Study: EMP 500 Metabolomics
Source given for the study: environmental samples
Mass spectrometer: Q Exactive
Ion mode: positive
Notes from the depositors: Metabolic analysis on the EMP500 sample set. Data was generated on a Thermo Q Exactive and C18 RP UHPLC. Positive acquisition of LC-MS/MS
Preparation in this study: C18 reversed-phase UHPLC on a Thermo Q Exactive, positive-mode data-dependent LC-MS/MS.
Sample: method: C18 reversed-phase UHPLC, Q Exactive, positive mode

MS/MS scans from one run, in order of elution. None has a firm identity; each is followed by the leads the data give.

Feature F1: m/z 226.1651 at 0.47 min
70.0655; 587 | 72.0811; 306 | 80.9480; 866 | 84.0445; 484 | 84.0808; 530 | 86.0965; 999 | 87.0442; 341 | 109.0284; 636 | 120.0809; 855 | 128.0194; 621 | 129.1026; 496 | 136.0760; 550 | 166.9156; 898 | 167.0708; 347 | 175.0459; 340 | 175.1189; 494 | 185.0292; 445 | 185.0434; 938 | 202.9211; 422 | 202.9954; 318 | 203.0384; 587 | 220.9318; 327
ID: Composition C9H24NO5+; not identified further. A better scan would help confirm this. Some main peaks are unassigned, so the spectrum may be mixed.

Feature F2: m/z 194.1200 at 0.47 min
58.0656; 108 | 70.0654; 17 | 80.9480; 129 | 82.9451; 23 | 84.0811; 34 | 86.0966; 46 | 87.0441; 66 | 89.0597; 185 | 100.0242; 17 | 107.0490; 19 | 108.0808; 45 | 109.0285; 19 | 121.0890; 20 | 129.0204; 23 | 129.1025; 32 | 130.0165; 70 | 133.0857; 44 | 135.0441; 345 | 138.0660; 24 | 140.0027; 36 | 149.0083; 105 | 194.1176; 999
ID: C11H16NO2+; most likely C11H15NO2 as [M+H]+. No structure assigned.
Annotated peaks: 58.0656: C3H8N+; 70.0654: C4H8N+; 84.0811: C5H10N+; 86.0966: C5H12N+; 87.0441: C4H7O2+; 107.0490: C7H7O+; 108.0808: C7H10N+; 109.0285: C6H5O2+; 135.0441: C8H7O2+; 194.1176: C11H16NO2+ precursor

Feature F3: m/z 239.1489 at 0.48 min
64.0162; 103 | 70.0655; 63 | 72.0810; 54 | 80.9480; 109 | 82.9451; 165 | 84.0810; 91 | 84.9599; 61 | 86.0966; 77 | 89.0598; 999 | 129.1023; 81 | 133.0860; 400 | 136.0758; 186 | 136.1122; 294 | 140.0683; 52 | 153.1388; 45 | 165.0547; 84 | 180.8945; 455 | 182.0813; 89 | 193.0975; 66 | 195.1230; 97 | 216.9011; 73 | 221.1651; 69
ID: [M+H]+ of C10H22O6; a weak lead is pentaethylene glycol, OCCOCCOCCOCCOCCO or something close to it.
Structure candidates for C10H22O6 [M+H]+, most likely first: pentaethylene glycol, OCCOCCOCCOCCOCCO, p=43%; something else, p=57%
Annotated peaks: 89.0598: C4H9O2+; 195.1230: C8H19O5+

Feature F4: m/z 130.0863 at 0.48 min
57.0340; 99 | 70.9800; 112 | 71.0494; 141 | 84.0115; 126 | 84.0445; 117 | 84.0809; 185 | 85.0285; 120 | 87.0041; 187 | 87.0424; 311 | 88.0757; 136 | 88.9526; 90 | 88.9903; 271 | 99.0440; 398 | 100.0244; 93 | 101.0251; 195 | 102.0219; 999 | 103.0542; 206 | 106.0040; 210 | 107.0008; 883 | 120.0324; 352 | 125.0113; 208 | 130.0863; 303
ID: C6H12NO2+; most likely C6H11NO2 as [M+H]+. No structure assigned. Some main peaks are unassigned, so the spectrum may be mixed.

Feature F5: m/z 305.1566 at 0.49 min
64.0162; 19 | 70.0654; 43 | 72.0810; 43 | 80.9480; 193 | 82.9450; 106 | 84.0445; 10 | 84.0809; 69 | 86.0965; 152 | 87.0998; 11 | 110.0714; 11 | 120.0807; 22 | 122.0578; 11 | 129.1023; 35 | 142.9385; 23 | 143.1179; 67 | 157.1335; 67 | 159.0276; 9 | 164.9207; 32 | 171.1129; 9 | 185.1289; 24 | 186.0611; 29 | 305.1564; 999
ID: By mass alone: 157.1335 C8H17N2O+, 143.1179 C7H15N2O+, 129.1023 C6H13N2O+, 120.0807 C8H10N+, 110.0714 C5H8N3+, 86.0965 C5H12N+, 84.0809 C5H10N+, 72.0810 C4H10N+, 70.0654 C4H8N+.

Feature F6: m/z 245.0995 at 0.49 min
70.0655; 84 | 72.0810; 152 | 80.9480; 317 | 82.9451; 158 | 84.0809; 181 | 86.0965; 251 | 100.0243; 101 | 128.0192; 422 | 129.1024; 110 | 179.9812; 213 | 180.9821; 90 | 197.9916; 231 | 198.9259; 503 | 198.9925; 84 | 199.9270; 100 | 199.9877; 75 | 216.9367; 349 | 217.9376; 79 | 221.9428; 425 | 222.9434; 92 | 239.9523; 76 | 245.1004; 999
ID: By mass alone: 129.1024 C6H13N2O+, 86.0965 C5H12N+, 84.0809 C5H10N+, 72.0810 C4H10N+, 70.0655 C4H8N+.

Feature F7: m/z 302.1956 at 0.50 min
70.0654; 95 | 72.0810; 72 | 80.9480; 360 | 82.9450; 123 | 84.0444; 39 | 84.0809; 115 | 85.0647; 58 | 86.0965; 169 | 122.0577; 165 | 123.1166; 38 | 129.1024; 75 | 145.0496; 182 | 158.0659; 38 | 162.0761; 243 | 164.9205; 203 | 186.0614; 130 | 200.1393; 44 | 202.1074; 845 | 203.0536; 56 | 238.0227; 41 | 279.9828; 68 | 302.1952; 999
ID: Best ion formula, uncertain: C15H28NO5+. A better scan would help confirm this.
Annotated peaks: 70.0654: C4H8N+; 72.0810: C4H10N+; 84.0444: C4H6NO+; 84.0809: C5H10N+; 85.0647: C5H9O+; 86.0965: C5H12N+; 123.1166: C9H15+; 145.0496: C6H9O4+; 162.0761: C6H12NO4+; 202.1074: C9H16NO4+; 302.1952: C15H28NO5+ precursor

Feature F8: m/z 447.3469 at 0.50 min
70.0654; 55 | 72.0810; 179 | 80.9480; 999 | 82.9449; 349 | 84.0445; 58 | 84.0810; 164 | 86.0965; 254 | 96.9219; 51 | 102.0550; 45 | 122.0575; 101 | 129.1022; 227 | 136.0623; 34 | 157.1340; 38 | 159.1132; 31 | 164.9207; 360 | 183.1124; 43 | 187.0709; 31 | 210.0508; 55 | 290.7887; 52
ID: By mass alone: 129.1022 C6H13N2O+, 86.0965 C5H12N+, 84.0810 C5H10N+, 84.0445 C4H6NO+, 72.0810 C4H10N+, 70.0654 C4H8N+.

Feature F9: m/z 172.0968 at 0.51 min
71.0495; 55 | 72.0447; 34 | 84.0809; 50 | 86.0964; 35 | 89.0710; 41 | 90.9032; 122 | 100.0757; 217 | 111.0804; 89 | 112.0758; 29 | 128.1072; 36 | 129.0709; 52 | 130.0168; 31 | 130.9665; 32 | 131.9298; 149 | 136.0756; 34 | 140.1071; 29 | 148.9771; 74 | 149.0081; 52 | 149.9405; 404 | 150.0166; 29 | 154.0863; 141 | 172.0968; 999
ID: Composition C8H14NO3+; not identified further. A better scan would help confirm this.

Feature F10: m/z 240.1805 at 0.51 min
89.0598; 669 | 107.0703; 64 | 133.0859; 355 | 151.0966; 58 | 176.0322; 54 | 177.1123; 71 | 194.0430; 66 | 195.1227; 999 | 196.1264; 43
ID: Likely 3,6,9,12-Tetraoxatetradecan-1-ol, CCOCCOCCOCCOCCO (C10H22O5, [M+NH4]+).
Structure candidates for C10H22O5 [M+NH4]+, most likely first: 3,6,9,12-Tetraoxatetradecan-1-ol, CCOCCOCCOCCOCCO, p=73%; something else, p=27%
Annotated peaks: 89.0598: C4H9O2+; 107.0703: C4H11O3+ (*OCCOCCO); 151.0966: C6H15O4+ (*OCCOCCOCCO); 177.1123: C8H17O4+; 195.1227: C8H19O5+

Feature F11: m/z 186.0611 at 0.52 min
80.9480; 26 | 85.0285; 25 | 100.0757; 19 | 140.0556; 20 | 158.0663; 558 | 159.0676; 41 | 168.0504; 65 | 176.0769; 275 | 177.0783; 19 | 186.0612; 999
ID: Losses from the precursor: H2O to 168.0504, CO to 158.0663.

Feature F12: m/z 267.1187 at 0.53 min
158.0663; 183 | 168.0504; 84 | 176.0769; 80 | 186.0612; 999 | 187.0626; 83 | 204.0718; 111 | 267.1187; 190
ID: Best ion formula, uncertain: C9H19N2O7+. This ion alone may not settle the call.
Annotated peaks: 168.0504: C4H10NO6+; 186.0612: C4H12NO7+; 267.1187: C9H19N2O7+ precursor

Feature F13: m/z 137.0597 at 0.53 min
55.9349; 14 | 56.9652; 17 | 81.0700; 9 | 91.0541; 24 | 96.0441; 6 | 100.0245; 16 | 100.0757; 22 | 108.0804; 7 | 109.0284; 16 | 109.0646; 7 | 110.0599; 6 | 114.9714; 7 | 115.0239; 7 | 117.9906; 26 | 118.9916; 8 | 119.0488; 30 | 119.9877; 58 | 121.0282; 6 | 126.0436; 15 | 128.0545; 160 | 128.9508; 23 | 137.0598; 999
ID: C8H9O2+; most likely C8H8O2 as [M+H]+. No structure assigned.

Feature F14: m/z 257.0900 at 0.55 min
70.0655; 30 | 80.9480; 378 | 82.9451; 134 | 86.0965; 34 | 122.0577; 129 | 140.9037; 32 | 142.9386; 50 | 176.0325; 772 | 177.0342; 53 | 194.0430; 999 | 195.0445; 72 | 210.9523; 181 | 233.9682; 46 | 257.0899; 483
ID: Best ion formula, uncertain: C9H18KN2O4+. This ion alone may not settle the call. Some main peaks are unassigned, so the spectrum may be mixed.

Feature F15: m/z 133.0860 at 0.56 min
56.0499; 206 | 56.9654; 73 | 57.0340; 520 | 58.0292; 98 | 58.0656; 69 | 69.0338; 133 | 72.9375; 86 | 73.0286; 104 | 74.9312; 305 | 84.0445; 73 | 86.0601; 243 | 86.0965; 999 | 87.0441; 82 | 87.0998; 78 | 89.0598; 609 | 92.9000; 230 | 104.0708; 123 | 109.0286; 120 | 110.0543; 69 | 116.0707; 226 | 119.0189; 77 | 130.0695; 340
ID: By mass alone: 104.0708 C4H10NO2+, 89.0598 C4H9O2+, 87.0441 C4H7O2+, 86.0601 C4H8NO+, 73.0286 C3H5O2+, 58.0656 C3H8N+, 58.0292 C2H4NO+, 57.0340 C3H5O+, 56.0499 C3H6N+.

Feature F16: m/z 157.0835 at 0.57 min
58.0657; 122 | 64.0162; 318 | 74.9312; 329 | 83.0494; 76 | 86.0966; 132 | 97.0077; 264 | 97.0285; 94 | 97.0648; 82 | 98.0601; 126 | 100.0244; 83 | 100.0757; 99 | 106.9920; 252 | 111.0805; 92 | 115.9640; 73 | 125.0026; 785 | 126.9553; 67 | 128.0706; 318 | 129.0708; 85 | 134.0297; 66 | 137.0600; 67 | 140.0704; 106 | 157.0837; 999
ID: By mass alone: 128.0706 C6H10NO2+, 100.0757 C5H10NO+, 98.0601 C5H8NO+, 97.0285 C5H5O2+, 83.0494 C5H7O+.

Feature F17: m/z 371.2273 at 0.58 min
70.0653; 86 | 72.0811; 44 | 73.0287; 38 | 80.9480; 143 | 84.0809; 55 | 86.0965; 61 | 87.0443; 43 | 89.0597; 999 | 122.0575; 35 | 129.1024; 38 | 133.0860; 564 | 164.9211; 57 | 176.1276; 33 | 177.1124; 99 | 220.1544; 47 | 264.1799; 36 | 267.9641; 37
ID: Best ion formula, uncertain: C16H35O9+. A better scan would help confirm this.
Annotated peaks: 87.0443: C4H7O2+; 89.0597: C4H9O2+; 177.1124: C8H17O4+

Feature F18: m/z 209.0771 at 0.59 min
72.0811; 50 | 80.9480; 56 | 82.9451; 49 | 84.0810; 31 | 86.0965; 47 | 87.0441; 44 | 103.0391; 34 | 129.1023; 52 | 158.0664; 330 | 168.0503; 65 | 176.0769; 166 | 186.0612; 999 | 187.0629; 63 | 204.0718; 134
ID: No annotation.

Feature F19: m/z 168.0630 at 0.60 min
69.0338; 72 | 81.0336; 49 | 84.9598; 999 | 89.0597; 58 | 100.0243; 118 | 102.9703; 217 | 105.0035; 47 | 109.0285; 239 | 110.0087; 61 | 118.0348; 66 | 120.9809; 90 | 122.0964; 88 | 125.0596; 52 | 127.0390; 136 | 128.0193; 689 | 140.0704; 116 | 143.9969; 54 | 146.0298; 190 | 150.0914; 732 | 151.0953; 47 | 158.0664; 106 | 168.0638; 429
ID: Composition C6H11NNaO3+; not identified further. This ion alone may not settle the call. Some main peaks are unassigned, so the spectrum may be mixed.

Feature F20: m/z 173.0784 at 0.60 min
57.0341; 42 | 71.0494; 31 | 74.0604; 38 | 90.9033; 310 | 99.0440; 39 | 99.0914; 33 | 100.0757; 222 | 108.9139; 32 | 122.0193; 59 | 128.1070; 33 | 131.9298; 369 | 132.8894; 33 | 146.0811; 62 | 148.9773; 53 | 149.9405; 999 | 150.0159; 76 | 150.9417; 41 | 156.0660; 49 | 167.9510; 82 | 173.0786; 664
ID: Best ion formula, uncertain: C6H14NaO4+. Some main peaks are unassigned, so the spectrum may be mixed.

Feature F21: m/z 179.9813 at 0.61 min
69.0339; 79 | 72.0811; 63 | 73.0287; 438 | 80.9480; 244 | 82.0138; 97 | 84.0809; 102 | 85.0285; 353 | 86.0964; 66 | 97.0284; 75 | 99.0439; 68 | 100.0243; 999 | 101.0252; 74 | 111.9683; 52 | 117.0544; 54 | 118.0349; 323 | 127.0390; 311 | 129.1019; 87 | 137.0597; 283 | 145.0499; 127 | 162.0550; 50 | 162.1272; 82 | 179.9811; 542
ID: Losses from the precursor: SO3 to 100.0243.

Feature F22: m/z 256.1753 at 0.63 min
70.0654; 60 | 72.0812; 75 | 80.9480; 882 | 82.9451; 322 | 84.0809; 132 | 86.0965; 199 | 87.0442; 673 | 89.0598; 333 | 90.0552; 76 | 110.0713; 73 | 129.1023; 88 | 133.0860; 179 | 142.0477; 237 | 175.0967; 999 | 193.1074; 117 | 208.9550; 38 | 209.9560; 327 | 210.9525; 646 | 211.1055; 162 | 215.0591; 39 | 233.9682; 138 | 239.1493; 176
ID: [M+NH4]+ of C10H22O6; probably pentaethylene glycol, OCCOCCOCCOCCOCCO or a near isomer.
Structure candidates for C10H22O6 [M+NH4]+, most likely first: pentaethylene glycol, OCCOCCOCCOCCOCCO, p=41%; something else, p=59%
Annotated peaks: 87.0442: C4H7O2+; 89.0598: C4H9O2+; 175.0967: C8H15O4+; 193.1074: C8H17O5+; 239.1493: C10H23O6+
